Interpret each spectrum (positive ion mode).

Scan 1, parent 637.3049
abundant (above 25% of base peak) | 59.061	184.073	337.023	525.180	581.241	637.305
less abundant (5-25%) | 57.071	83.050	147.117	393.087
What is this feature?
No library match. Formula: undetermined. Low-mass fragments fit 147.117 C11H15+, 59.061 C2H7N2+, 57.071 C4H9+. Eluted at 2.4 min.

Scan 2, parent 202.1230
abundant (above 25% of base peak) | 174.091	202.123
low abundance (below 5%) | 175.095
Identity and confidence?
[M+H]+ of C13H15NO; best candidate, uncertain: 6-ethoxy-2,4-dimethylquinoline, CCOc1ccc2nc(C)cc(C)c2c1. Eluted at 2.4 min.
Ranked candidates for C13H15NO [M+H]+: 6-ethoxy-2,4-dimethylquinoline, CCOc1ccc2nc(C)cc(C)c2c1 0.67 | not listed 0.33
Peak assignments: 174.091: C11H12NO+ (loss of C2H4) | 202.123: C13H16NO+ precursor

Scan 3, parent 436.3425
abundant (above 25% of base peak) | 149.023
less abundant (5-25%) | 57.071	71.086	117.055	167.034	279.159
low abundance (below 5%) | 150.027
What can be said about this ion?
Likely formula C26H42O4 ([M+NH4]+, ion C26H46NO4+). Likely class: Benzene and substituted derivatives. Eluted at 2.6 min.
Ranked candidates for C26H42O4 [M+NH4]+: Dinonyl phthalate, CCCCCCCCCOC(=O)c1ccccc1C(=O)OCCCCCCCCC 0.11 | Octyl decyl phthalate, CCCCCCCCCCOC(=O)c1ccccc1C(=O)OCCCCCCCC 0.05 | 1-O-heptyl 2-O-undecyl benzene-1,2-dicarboxylate, CCCCCCCCCCCOC(=O)c1ccccc1C(=O)OCCCCCCC 0.04 | bis(2-ethylheptyl) benzene-1,2-dicarboxylate, CCCCCC(CC)COC(=O)c1ccccc1C(=O)OCC(CC)CCCCC 0.03 | not listed 0.77
Peak assignments: 57.071: C4H9+ | 71.086: C5H11+ | 117.055: C5H9O3+ | 149.023: C8H5O3+ | 167.034: C8H7O4+ | 279.159: C16H23O4+

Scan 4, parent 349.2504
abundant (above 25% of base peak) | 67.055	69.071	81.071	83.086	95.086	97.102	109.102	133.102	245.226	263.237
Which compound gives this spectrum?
Likely formula C19H37ClO3 ([M+H]+, ion C19H38ClO3+). This ion alone may not settle the call. Eluted at 2.5 min.
Peak assignments: 67.055: C5H7+ | 69.071: C5H9+ | 81.071: C6H9+ | 83.086: C6H11+ | 95.086: C7H11+ | 97.102: C7H13+ | 109.102: C8H13+ | 133.102: C10H13+ | 245.226: C18H29+ | 263.237: C18H31O+ (loss of CH7ClO2)

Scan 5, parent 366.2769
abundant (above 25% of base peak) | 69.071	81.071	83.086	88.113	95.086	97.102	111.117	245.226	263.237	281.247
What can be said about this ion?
Ion formula C19H41ClNO3+; adduct and structure open. This ion alone may not settle the call. Eluted at 2.5 min.
Peak assignments: 69.071: C5H9+ | 81.071: C6H9+ | 83.086: C6H11+ | 95.086: C7H11+ | 97.102: C7H13+ | 111.117: C8H15+

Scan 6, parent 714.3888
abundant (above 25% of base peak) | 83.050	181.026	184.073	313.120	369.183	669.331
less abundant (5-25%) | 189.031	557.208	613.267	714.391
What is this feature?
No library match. Formula: undetermined. Neutral losses: C2H7N to 669.331. Eluted at 2.1 min.

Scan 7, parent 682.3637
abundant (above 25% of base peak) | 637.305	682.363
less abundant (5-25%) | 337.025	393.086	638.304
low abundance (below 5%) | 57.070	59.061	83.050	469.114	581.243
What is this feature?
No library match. Formula: undetermined. Neutral losses: C2H7N to 637.305. Low-mass fragments fit 59.061 C2H7N2+, 57.070 C4H9+. Eluted at 2.7 min.

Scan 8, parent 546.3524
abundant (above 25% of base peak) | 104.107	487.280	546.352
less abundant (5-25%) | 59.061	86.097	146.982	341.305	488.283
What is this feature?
Likely formula C26H54NO7P ([M+Na]+, ion C26H54NNaO7P+). Eluted at 2.4 min.
Peak assignments: 86.097: C5H12N+ | 104.107: C5H14NO+ | 146.982: C2H5NaO4P+ | 341.305: C21H41O3+ | 487.280: C23H45NaO7P+ (loss of C3H9N) | 546.352: C26H54NNaO7P+ precursor

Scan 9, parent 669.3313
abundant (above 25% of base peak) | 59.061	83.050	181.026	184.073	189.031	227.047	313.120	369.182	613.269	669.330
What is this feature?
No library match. Candidate ion formulas, none certain: C41H46N2NaO5+ 0.10. Neutral losses: C4H8 to 613.269. Low-mass fragments fit 59.061 C2H7N2+. Eluted at 2.4 min.

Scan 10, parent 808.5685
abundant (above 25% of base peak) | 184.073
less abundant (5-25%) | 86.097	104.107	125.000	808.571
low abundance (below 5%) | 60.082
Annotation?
Tentatively CCCCCCCCCCCCCCCC(=O)OCC(COP(=O)([O-])OCC[N+](C)(C)C)OC(=O)CCCCCCCC1OOC(CCCCCCCC)O1 or a related isomer (C42H82NO11P, [M+H]+). Eluted at 2.2 min.
Peak assignments: 60.082: C3H10N+ | 86.097: C5H12N+ | 104.107: C5H14NO+ | 125.000: C2H6O4P+ | 808.571: C42H83NO11P+ precursor

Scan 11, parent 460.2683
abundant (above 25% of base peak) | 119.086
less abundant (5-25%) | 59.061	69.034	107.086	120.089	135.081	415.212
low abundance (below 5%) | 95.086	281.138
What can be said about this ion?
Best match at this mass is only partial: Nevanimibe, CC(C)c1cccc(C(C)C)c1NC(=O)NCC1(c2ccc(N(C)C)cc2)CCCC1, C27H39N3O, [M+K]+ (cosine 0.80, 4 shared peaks). Formula: undetermined. Neutral losses: C2H7N to 415.212. Low-mass fragments fit 119.086 C9H11+, 107.086 C8H11+, 59.061 C2H7N2+. Eluted at 2.3 min.

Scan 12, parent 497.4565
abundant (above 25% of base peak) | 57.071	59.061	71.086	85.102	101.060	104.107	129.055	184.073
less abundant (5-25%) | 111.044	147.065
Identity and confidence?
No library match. Formula: undetermined. Low-mass fragments fit 104.107 C5H14NO+, 85.102 C6H13+, 71.086 C5H11+, 59.061 C2H7N2+, 57.071 C4H9+. Often a marker: 104.107 (choline); isomers are possible. Eluted at 2.5 min.

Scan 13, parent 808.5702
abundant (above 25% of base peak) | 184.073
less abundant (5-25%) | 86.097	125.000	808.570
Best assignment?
Tentatively CCCCCCCCCCCCCCCC(=O)OCC(COP(=O)([O-])OCC[N+](C)(C)C)OC(=O)CCCCCCCC1OOC(CCCCCCCC)O1 or a related isomer (C42H82NO11P, [M+H]+). Eluted at 2.4 min.
Peak assignments: 86.097: C5H12N+ | 125.000: C2H6O4P+ | 808.570: C42H83NO11P+ precursor

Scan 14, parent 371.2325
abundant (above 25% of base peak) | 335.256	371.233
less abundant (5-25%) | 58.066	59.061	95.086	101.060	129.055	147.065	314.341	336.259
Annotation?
Likely formula C19H37ClO3 ([M+Na]+, ion C19H37ClNaO3+). Eluted at 2.6 min.
Ranked candidates for C19H37ClO3 [M+Na]+: methyl 9-chloro-10-hydroxyoctadecanoate, CCCCCCCCC(O)C(Cl)CCCCCCCC(=O)OC 0.11 | methyl 10-chloro-9-hydroxyoctadecanoate, CCCCCCCCC(Cl)C(O)CCCCCCCC(=O)OC 0.09 | (3-chloro-2-hydroxypropyl) hexadecanoate, CCCCCCCCCCCCCCCC(=O)OCC(O)CCl 0.08 | methyl 11-chloro-12-hydroxyoctadecanoate, CCCCCCC(O)C(Cl)CCCCCCCCCC(=O)OC 0.06 | methyl 12-chloro-11-hydroxyoctadecanoate, CCCCCCC(Cl)C(O)CCCCCCCCCC(=O)OC 0.05 | not listed 0.61
Peak assignments: 95.086: C7H11+ | 101.060: C5H9O2+ | 335.256: C19H36NaO3+ (loss of HCl) | 371.233: C19H37ClNaO3+ precursor

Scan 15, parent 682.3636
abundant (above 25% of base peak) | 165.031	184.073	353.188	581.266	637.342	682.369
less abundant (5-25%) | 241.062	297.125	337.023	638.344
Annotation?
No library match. Formula: undetermined. Neutral losses: CH3NO to 637.342. Eluted at 2.5 min.

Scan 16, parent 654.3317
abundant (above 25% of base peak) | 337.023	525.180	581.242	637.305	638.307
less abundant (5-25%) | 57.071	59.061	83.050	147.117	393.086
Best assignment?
Best ion formula, uncertain: C33H54NO8P2+. Eluted at 2.3 min.
Ranked candidates for C33H50O8P2 [M+NH4]+: CC(C)(C)c1ccc(OP2(=O)OCC3(CO2)COP(=O)(Oc2ccc(C(C)(C)C)cc2C(C)(C)C)OC3)c(C(C)(C)C)c1 0.51 | not listed 0.49
Peak assignments: 57.071: C4H9+ | 83.050: C5H7O+ | 147.117: C11H15+ | 393.086: C15H23O8P2+ | 525.180: C25H35O8P2+ | 581.242: C29H43O8P2+ (loss of C4H11N) | 637.305: C33H51O8P2+ (loss of NH3)

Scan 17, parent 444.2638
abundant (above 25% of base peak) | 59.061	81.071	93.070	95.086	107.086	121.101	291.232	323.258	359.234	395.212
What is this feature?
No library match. Formula: undetermined. Low-mass fragments fit 121.101 C9H13+, 107.086 C8H11+, 95.086 C7H11+, 93.070 C7H9+, 81.071 C6H9+, 59.061 C2H7N2+. Eluted at 2.4 min.

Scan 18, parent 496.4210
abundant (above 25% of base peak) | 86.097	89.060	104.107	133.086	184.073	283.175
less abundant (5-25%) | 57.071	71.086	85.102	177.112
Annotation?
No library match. Formula: undetermined. Low-mass fragments fit 104.107 C5H14NO+, 89.060 C4H9O2+, 86.097 C5H12N+, 85.102 C6H13+, 71.086 C5H11+, 57.071 C4H9+. Often a marker: 104.107 (choline), 89.060 (polyethylene glycol unit); isomers are possible. Eluted at 2.3 min.

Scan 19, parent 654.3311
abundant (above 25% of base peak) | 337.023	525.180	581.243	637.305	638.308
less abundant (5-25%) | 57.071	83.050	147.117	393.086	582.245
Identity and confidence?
Best ion formula, uncertain: C33H54NO8P2+. Eluted at 2.2 min.
Ranked candidates for C33H50O8P2 [M+NH4]+: CC(C)(C)c1ccc(OP2(=O)OCC3(CO2)COP(=O)(Oc2ccc(C(C)(C)C)cc2C(C)(C)C)OC3)c(C(C)(C)C)c1 0.51 | not listed 0.49
Peak assignments: 57.071: C4H9+ | 83.050: C5H7O+ | 147.117: C11H15+ | 393.086: C15H23O8P2+ | 525.180: C25H35O8P2+ | 581.243: C29H43O8P2+ (loss of C4H11N) | 637.305: C33H51O8P2+ (loss of NH3)

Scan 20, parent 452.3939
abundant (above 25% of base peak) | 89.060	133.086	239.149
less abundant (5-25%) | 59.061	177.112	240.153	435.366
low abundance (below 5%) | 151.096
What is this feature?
[M+NH4]+ of C24H50O6; probably CCCCCCCCCCCCCCOCCOCCOCCOCCOCCO or a near isomer. Eluted at 2.3 min.
Ranked candidates for C24H50O6 [M+NH4]+: CCCCCCCCCCCCCCOCCOCCOCCOCCOCCO 0.75 | not listed 0.25
Peak assignments: 151.096: C6H15O4+ | 239.149: C10H23O6+ | 435.366: C24H51O6+ (loss of NH3)

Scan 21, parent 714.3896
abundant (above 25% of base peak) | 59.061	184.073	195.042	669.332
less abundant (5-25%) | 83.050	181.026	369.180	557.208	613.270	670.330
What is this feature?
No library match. Formula: undetermined. Neutral losses: C2H7N to 669.332. Low-mass fragments fit 59.061 C2H7N2+. Eluted at 2.6 min.

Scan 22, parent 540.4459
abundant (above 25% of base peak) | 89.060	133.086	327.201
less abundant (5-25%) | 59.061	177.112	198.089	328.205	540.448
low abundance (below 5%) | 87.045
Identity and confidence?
Tentatively CCCCCCCCCCCCCCOCCOCCOCCOCCOCCOCCOCCO or a related isomer (C28H58O8, [M+NH4]+). Eluted at 2.2 min.
Ranked candidates for C28H58O8 [M+NH4]+: CCCCCCCCCCCCCCOCCOCCOCCOCCOCCOCCOCCO 0.60 | not listed 0.40
Peak assignments: 87.045: C4H7O2+ | 327.201: C14H31O8+ | 540.448: C28H62NO8+ precursor

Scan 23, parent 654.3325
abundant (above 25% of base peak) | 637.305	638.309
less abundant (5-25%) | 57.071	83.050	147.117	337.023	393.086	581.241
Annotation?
[M+NH4]+ of C33H50O8P2; best candidate, uncertain: CC(C)(C)c1ccc(OP2(=O)OCC3(CO2)COP(=O)(Oc2ccc(C(C)(C)C)cc2C(C)(C)C)OC3)c(C(C)(C)C)c1. Eluted at 2.7 min.
Ranked candidates for C33H50O8P2 [M+NH4]+: CC(C)(C)c1ccc(OP2(=O)OCC3(CO2)COP(=O)(Oc2ccc(C(C)(C)C)cc2C(C)(C)C)OC3)c(C(C)(C)C)c1 0.63 | not listed 0.37
Peak assignments: 57.071: C4H9+ | 83.050: C5H7O+ | 147.117: C11H15+ | 393.086: C15H23O8P2+ | 581.241: C29H43O8P2+ (loss of C4H11N) | 637.305: C33H51O8P2+ (loss of NH3)

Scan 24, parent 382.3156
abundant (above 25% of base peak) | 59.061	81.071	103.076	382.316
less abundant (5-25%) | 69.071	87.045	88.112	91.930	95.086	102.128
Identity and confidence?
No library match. Candidate ion formulas, none certain: C20H40N5O2+ 0.23. Low-mass fragments fit 102.128 C6H16N+, 95.086 C7H11+, 88.112 C5H14N+, 87.045 C4H7O2+, 81.071 C6H9+, 69.071 C5H9+, 59.061 C2H7N2+. Eluted at 2.3 min.

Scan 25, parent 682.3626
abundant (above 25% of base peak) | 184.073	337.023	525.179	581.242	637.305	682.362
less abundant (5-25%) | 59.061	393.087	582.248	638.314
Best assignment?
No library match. Formula: undetermined. Neutral losses: C2H7N to 637.305. Low-mass fragments fit 59.061 C2H7N2+. Eluted at 2.2 min.

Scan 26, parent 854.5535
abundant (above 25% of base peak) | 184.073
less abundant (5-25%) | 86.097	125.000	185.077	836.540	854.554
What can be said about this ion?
Tentatively the lipid PC 38:6;O3 (C46H80NO11P, [M+H]+). Eluted at 2.4 min.
Peak assignments: 86.097: C5H12N+ | 125.000: C2H6O4P+ | 836.540: C46H79NO10P+ (loss of H2O) | 854.554: C46H81NO11P+ precursor

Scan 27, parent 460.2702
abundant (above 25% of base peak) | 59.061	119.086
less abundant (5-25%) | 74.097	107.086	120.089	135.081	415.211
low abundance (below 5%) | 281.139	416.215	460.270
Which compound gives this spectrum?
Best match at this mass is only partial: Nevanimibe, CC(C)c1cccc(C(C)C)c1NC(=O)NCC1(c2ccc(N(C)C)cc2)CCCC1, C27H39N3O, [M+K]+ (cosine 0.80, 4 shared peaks). Candidate ion formulas, none certain: C27H34N5O2+ 0.18. Low-mass fragments fit 119.086 C9H11+, 107.086 C8H11+, 74.097 C4H12N+, 59.061 C2H7N2+. Eluted at 2.6 min.

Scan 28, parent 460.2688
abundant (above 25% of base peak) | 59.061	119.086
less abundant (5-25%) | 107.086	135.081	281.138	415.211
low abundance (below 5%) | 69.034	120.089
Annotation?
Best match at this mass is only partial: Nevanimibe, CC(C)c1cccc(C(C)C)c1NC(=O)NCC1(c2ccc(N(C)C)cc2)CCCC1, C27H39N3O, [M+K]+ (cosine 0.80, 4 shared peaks). Formula: undetermined. Neutral losses: C2H7N to 415.211. Low-mass fragments fit 119.086 C9H11+, 107.086 C8H11+, 59.061 C2H7N2+. Eluted at 2.1 min.

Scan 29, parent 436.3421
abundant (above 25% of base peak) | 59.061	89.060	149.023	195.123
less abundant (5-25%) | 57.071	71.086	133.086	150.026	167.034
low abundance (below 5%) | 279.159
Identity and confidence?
Likely formula C26H42O4 ([M+NH4]+, ion C26H46NO4+). Eluted at 2.3 min.
Peak assignments: 57.071: C4H9+ | 71.086: C5H11+ | 149.023: C8H5O3+ | 167.034: C8H7O4+ | 279.159: C16H23O4+

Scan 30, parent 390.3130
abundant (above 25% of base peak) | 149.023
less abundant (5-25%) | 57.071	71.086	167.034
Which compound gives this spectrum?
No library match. Candidate ion formulas, none certain: C21H45NO3P+ 0.42. Low-mass fragments fit 71.086 C5H11+, 57.071 C4H9+. Eluted at 2.1 min.

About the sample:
Organism or sample type: Homo sapiens
Extract: chloroform/methanol (2:1)
Material: plasma
Study: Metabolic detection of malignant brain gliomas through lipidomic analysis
